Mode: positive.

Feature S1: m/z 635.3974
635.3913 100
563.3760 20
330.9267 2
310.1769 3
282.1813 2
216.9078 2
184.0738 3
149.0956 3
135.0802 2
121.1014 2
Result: Small ions: 149.0956 C10H13O+, 135.0802 C9H11O+. Elutes at 8.4 min.

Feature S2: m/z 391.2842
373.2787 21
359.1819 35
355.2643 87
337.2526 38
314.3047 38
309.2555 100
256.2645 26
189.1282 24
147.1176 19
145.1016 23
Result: Losses from the precursor: 3 H2O to 337.2526. C24H39O4+; most likely C24H38O4 as [M+H]+. No structure assigned. Elutes at 8.4 min.

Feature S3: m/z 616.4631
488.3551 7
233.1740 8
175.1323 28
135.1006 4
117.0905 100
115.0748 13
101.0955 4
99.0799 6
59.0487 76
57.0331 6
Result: [M+NH4]+ of C30H62O11, probably PPG (10), CC(O)COC(C)COC(C)COC(C)COC(C)COC(C)COC(C)COC(C)COC(C)COC(C)CO. Likely class: Organooxygen compounds. (p = 0.80). Elutes at 8.3 min.
Candidates for C30H62O11 [M+NH4]+, with the chance of each: 0.80 PPG (10), CC(O)COC(C)COC(C)COC(C)COC(C)COC(C)COC(C)COC(C)COC(C)COC(C)CO | 0.06 CC(O)COC(C)COC(C)COC(C)COC(C)COCC(C)OCC(C)OCC(C)OCC(C)OCC(C)O | 0.14 other

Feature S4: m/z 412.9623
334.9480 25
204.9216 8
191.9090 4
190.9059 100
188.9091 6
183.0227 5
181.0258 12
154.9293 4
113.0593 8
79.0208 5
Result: Likely inorganic or metal-containing ion. (p = 0.80). Elutes at 6.2 min.

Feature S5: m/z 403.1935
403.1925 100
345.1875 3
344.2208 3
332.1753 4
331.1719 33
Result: C17H32NaO9+; most likely C17H32O9 as [M+Na]+. No structure assigned. Likely class: Carboxylic acids and derivatives. (p = 0.82). Elutes at 5.4 min.
Candidates for C17H32O9 [M+Na]+, with the chance of each: 0.21 C=CCOCCOCCOCCOCCOCCOCCOCC(=O)O | 0.13 C=COCCOCCOCCOCCOCCOCCOCCC(=O)O | 0.04 C=CC(=O)OCCOCCOCCOCCOCCOCCOCCO | 0.62 other

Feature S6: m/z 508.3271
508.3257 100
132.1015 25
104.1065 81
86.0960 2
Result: [M+H]+ of C28H45NO7; probably CCC=CCC=CCC=CCC=CCC=CCC(=O)OCC(O)COC(OCC[N+](C)(C)C)C(=O)[O-] or a near isomer. (p = 0.71). Elutes at 8.5 min.
Candidates for C28H45NO7 [M+H]+, with the chance of each: 0.71 CCC=CCC=CCC=CCC=CCC=CCC(=O)OCC(O)COC(OCC[N+](C)(C)C)C(=O)[O-] | 0.29 other

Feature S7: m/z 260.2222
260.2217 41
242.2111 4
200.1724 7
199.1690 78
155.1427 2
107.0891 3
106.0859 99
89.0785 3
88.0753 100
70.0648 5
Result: [M+H]+ of C14H29NO3, probably N,N-bis(2-hydroxyethyl)decanamide, CCCCCCCCCC(=O)N(CCO)CCO. Likely class: Fatty Acyls. (p = 0.77). Elutes at 7.3 min.
Candidates for C14H29NO3 [M+H]+, with the chance of each: 0.77 N,N-bis(2-hydroxyethyl)decanamide, CCCCCCCCCC(=O)N(CCO)CCO | 0.23 other

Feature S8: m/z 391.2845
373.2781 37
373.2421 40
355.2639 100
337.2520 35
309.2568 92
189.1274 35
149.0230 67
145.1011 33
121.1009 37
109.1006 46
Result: Losses from the precursor: 3 H2O to 337.2520. Composition C24H39O4+; not identified further. Likely class: Steroids and steroid derivatives. (p = 0.99). Elutes at 8.4 min.

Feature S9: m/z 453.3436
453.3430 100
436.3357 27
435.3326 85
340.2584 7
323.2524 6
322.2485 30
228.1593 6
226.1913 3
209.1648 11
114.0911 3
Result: Losses from the precursor: H2O to 435.3326. [M+H]+ of C24H44N4O4; best candidate, uncertain: O=C1CCCCCNC(=O)CCCCCNC(=O)CCCCCNC(=O)CCCCCN1. Likely class: Lactams. (p = 0.65). Elutes at 3.9 min.
Candidates for C24H44N4O4 [M+H]+, with the chance of each: 0.65 O=C1CCCCCNC(=O)CCCCCNC(=O)CCCCCNC(=O)CCCCCN1 | 0.35 other

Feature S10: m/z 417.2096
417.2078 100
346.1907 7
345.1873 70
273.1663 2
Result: C18H34NaO9+; most likely C18H34O9 as [M+Na]+. No structure assigned. (p = 0.88). Elutes at 5.8 min.
Candidates for C18H34O9 [M+Na]+, with the chance of each: 0.18 C=CCOCCOCCOCCOCCOCCOCCOCCC(=O)O | 0.82 other

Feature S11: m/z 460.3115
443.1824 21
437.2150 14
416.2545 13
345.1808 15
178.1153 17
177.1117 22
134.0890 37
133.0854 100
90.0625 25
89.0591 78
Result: C20H46NO10+; most likely C20H42O10 as [M+NH4]+. No structure assigned. Likely class: Organooxygen compounds. This scan alone may not settle the call. (p = 0.73). Elutes at 3.5 min.
Candidates for C20H42O10 [M+NH4]+, with the chance of each: 0.26 OCCOCCOCCOCCOCCCCOCCOCCOCCOCCO | 0.07 PEG-10EO, CCOCCOCCOCCOCCOCCOCCOCCOCCOCCO | 0.67 other

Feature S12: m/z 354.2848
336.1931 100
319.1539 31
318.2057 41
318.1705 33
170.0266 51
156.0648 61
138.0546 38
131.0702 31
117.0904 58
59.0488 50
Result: Composition C17H40NO6+; not identified further. This scan alone may not settle the call. Elutes at 5.1 min.

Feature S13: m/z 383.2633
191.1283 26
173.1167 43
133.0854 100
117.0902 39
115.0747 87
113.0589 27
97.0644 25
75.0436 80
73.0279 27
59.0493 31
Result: C18H39O8+; most likely C18H38O8 as [M+H]+. No structure assigned. Likely class: Organooxygen compounds. (p = 0.89). Elutes at 4.7 min.

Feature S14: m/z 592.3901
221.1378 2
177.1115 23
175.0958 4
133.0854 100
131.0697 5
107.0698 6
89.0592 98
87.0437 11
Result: C26H58NO13+; most likely C26H54O13 as [M+NH4]+. No structure assigned. Likely class: Organooxygen compounds. (p = 0.76). Elutes at 4.0 min.
Candidates for C26H54O13 [M+NH4]+, with the chance of each: 0.43 CCOCCOCCOCCOCCOCCOCCOCCOCCOCCOCCOCCOCCO | 0.05 OCCOCCOCCOCCOCCOCCCCOCCOCCOCCOCCOCCOCCO | 0.52 other

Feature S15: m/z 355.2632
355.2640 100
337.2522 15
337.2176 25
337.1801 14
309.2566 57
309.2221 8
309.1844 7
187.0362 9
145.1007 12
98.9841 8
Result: Losses from the precursor: H2O to 337.2522, CH2O2 to 309.2566. C24H35O2+; most likely C24H38O4 as [M+H-2H2O]+. No structure assigned. (p = 0.76). Elutes at 8.5 min.

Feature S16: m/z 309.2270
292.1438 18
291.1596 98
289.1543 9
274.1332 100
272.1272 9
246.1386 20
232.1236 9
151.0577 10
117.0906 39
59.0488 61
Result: Best ion formula, uncertain: C15H33O6+. This scan alone may not settle the call. Elutes at 5.0 min.

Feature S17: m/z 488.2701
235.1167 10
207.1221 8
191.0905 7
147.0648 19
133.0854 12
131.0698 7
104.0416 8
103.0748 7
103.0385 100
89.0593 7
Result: C20H42NO12+; most likely C20H38O12 as [M+NH4]+. No structure assigned. Likely class: Carboxylic acids and derivatives. (p = 0.89). Elutes at 3.6 min.
Candidates for C20H38O12 [M+NH4]+, with the chance of each: 0.15 CCOC(=O)COCCOCCOCCOCCOCCOCCOCCOCC(=O)O (in silico) | 0.13 COC(=O)CCOCCOCCOCCOCCOCCOCCOCCOCC(=O)O | 0.04 COC(=O)COCCOCCOCCOCCOCCOCCOCCOCC(=O)OC | 0.03 CC(=O)OCCOCCOCCOCCOCCOCCOCCOCCOCC(=O)O | 0.65 other

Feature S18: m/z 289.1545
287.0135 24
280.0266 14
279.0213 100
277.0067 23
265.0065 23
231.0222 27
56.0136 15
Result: Composition C16H21N2O3+; not identified further. This scan alone may not settle the call. Elutes at 4.9 min.

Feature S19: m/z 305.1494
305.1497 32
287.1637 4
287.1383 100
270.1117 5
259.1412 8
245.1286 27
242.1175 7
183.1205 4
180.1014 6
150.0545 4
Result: Losses from the precursor: H2O to 287.1383, C2H4O2 to 245.1286. C16H21N2O4+; most likely C16H20N2O4 as [M+H]+. No structure assigned. (p = 0.88). Elutes at 4.7 min.
Candidates for C16H20N2O4 [M+H]+, with the chance of each: 0.07 CCC1=C(C=C2NC(=O)C(CCC(=O)O)=C2C)NC(=O)C1C | 0.04 CCC1C(=O)NC(C=C2NC(=O)C(CCC(=O)O)=C2C)=C1C | 0.89 other

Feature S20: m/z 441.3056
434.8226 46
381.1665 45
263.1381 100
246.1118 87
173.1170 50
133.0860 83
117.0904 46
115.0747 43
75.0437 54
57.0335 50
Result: C21H45O9+; most likely C21H44O9 as [M+H]+. No structure assigned. Elutes at 5.4 min.

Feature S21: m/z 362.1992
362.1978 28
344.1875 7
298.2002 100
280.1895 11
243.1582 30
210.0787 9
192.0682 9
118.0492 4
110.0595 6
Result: Best ion formula, uncertain: C17H32NO5S+. This scan alone may not settle the call. (p = 0.79). Elutes at 5.5 min.

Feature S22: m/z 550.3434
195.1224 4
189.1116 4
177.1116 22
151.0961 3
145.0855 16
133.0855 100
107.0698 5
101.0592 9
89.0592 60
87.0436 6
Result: [M+NH4]+ of C23H48O13; a weak lead is OCCOCCOCCOCC(COCCOCCO)(COCCOCCO)COCCOCCO or something close to it. (p = 0.52). Elutes at 3.6 min.

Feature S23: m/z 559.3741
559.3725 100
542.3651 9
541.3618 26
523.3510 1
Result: Losses from the precursor: H2O to 541.3618. Best ion formula, uncertain: C32H51N2O6+. (p = 0.57). Elutes at 7.2 min.
Candidates for C32H50N2O6 [M+H]+, with the chance of each: 0.12 CC1CC(C)CC(C)C(O)C(C#N)=CC=CCC(C2CCCC2C(=O)N2CCOCC2)OC(=O)CC(O)C(C)C1 | 0.04 CC1(C)CC(C(CC(=O)O)NC(=O)CON=C2C=C3CCC4C(CCC5(C)C4CCC5(C)O)C3(C)CC2)CCO1 | 0.84 other

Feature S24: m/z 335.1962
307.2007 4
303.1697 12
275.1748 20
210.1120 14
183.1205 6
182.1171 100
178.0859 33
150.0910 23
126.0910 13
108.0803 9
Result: Losses from the precursor: CH4O to 303.1697, C2H4O2 to 275.1748. C18H27N2O4+; most likely C18H26N2O4 as [M+H]+. No structure assigned. (p = 0.85). Elutes at 6.3 min.

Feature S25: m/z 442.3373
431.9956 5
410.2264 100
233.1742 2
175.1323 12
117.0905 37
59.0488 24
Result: Composition C21H48NO8+; not identified further. Elutes at 6.5 min.

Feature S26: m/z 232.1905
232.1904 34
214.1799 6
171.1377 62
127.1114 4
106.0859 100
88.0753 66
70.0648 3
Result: [M+H]+ of C12H25NO3, probably N,N-bis(2-hydroxyethyl)octanamide, CCCCCCCC(=O)N(CCO)CCO. Likely class: Fatty Acyls. (p = 0.78). Elutes at 5.7 min.
Candidates for C12H25NO3 [M+H]+, with the chance of each: 0.78 N,N-bis(2-hydroxyethyl)octanamide, CCCCCCCC(=O)N(CCO)CCO | 0.22 other

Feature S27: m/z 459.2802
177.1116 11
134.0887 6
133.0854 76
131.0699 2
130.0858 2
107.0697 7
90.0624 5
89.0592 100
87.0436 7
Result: [M+H]+ of C20H42O11, probably decaethylene glycol, OCCOCCOCCOCCOCCOCCOCCOCCOCCOCCO. Likely class: Organooxygen compounds. (p = 0.71). Elutes at 3.7 min.
Candidates for C20H42O11 [M+H]+, with the chance of each: 0.71 decaethylene glycol, OCCOCCOCCOCCOCCOCCOCCOCCOCCOCCO | 0.29 other

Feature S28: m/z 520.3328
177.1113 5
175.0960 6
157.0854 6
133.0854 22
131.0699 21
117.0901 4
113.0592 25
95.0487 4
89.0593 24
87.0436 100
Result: [M+NH4]+ of C22H46O12, probably undecaethylene glycol, OCCOCCOCCOCCOCCOCCOCCOCCOCCOCCOCCO. Likely class: Organooxygen compounds. (p = 0.71). Elutes at 4.5 min.
Candidates for C22H46O12 [M+NH4]+, with the chance of each: 0.71 undecaethylene glycol, OCCOCCOCCOCCOCCOCCOCCOCCOCCOCCOCCO | 0.29 other

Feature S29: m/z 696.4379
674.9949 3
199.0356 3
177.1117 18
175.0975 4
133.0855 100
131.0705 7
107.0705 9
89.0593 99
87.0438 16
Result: [M+NH4]+ of C30H62O16, probably HO-PEG15-OH, OCCOCCOCCOCCOCCOCCOCCOCCOCCOCCOCCOCCOCCOCCOCCO. Likely class: Organooxygen compounds. (p = 0.89). Elutes at 4.4 min.
Candidates for C30H62O16 [M+NH4]+, with the chance of each: 0.89 HO-PEG15-OH, OCCOCCOCCOCCOCCOCCOCCOCCOCCOCCOCCOCCOCCOCCOCCO | 0.11 other

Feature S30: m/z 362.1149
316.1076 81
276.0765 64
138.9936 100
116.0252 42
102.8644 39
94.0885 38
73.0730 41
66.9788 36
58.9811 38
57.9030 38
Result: Losses from the precursor: CH2O2 to 316.1076. [M+H]+ of C19H20ClNO4, probably bezafibrate, CC(C)(Oc1ccc(CCNC(=O)c2ccc(Cl)cc2)cc1)C(=O)O. Elutes at 7.6 min.

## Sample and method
Source given for the study: environmental samples
MS platform: LTQ Orbitrap Elite
Material: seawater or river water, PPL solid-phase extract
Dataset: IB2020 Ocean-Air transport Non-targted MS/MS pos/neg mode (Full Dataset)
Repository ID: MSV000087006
